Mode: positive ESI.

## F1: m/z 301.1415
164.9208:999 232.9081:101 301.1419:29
The ion is C16H22NaO4+. This ion alone may not settle the call. Some main peaks are unassigned, so the spectrum may be mixed. The spectrum may be mixed. Eluted at 33.0 min. Collision energy 27.5.

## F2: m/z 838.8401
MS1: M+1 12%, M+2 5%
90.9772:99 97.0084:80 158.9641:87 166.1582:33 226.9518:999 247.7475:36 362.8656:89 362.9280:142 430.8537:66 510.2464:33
Reads as salt cluster ion (C12H12O24Na13+). A better scan would help confirm this. Estimated probability 0.79. Eluted at 33.0 min. Collision energy 27.5.

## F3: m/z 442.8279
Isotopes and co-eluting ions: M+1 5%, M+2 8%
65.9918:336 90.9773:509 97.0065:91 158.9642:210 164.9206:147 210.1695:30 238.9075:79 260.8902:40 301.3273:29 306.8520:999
Reads as inorganic or metal-containing ion. Estimated probability 0.80. Eluted at 33.0 min. Collision energy 27.5.

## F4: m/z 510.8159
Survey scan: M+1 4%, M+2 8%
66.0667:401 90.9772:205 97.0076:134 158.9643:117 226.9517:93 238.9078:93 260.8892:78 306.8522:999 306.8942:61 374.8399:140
Reads as inorganic or metal-containing ion. Estimated probability 0.80. Eluted at 33.0 min. Collision energy 27.5.

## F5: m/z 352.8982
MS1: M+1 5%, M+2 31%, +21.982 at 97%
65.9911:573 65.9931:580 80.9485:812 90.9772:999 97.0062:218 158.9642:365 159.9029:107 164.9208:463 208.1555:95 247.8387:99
Reads as inorganic or metal-containing ion. Estimated probability 0.80. Eluted at 33.0 min. Collision energy 27.5.

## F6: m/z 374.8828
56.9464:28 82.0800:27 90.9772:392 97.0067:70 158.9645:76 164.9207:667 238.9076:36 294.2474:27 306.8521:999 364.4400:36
Reads as inorganic or metal-containing ion. Estimated probability 0.80. The spectrum may be mixed. Eluted at 33.0 min. Collision energy 27.5.

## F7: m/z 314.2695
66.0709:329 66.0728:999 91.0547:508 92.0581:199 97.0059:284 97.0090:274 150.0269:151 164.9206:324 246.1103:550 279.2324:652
Ion formula probably C18H36NO3+. This ion alone may not settle the call. Some main peaks are unassigned, so the spectrum may be mixed. The spectrum may be mixed. Eluted at 33.0 min. Collision energy 27.5.

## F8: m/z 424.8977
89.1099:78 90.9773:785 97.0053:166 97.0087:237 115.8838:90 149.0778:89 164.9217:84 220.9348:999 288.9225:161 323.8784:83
Reads as inorganic or metal-containing ion. Estimated probability 0.80. Eluted at 33.0 min. Collision energy 27.5.

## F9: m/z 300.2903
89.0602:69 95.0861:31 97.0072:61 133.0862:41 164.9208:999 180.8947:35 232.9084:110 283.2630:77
Ion formula probably C18H38NO2+. Some main peaks are unassigned, so the spectrum may be mixed. The spectrum may be mixed. Eluted at 33.0 min. Collision energy 27.5.

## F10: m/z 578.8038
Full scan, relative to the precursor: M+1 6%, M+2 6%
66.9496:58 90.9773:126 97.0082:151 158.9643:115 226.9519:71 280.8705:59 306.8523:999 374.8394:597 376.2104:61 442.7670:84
Reads as inorganic or metal-containing ion. Estimated probability 0.80. Eluted at 33.0 min. Collision energy 27.5.

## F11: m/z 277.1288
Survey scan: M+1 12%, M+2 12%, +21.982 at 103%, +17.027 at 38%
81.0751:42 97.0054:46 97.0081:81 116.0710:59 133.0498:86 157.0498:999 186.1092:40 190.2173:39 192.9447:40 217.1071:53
[M+H]+ of C12H20O7, probably Triethyl citrate, CCOC(=O)CC(O)(CC(=O)OCC)C(=O)OCC. Likely class: Carboxylic acids and derivatives. Estimated probability 0.83. Eluted at 33.0 min. Collision energy 27.5.
Peak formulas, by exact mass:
- 133.0498: C5H9O4+
- 157.0498: C7H9O4+
- 217.1071: C10H17O5+ loss of C2H4O2
Ranked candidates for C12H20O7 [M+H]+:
- 83% Triethyl citrate, CCOC(=O)CC(O)(CC(=O)OCC)C(=O)OCC
- 17% other

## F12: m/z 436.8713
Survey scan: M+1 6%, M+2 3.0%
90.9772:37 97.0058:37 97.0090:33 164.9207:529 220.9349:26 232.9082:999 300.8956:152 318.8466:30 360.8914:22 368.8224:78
Reads as inorganic or metal-containing ion. Estimated probability 0.80. Eluted at 33.1 min. Collision energy 27.5.

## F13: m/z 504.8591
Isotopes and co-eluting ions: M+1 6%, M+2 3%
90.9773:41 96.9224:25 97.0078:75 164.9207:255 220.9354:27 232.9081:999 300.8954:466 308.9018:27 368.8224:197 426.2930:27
Reads as inorganic or metal-containing ion. Estimated probability 0.80. Eluted at 33.1 min. Collision energy 27.5.

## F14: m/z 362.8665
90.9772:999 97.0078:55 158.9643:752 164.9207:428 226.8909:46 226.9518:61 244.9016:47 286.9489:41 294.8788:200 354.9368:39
Reads as inorganic or metal-containing ion. Estimated probability 0.80. The spectrum may be mixed. Eluted at 33.1 min. Collision energy 27.5.

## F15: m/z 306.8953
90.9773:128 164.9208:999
Reads as inorganic or metal-containing ion. Estimated probability 0.80. The spectrum may be mixed. Eluted at 33.1 min. Collision energy 27.5.

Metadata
Sample origin: Homo sapiens
MS platform: Thermo Q Exactive Orbitrap
Run details: method: ACN phase; reversed phase C18; positive mode; strain: TERT-hWA; material: Adipocyte spheroids; treatment: adipogenic differentiation cocktail; extract: ACN phase; time: day 0
Dataset: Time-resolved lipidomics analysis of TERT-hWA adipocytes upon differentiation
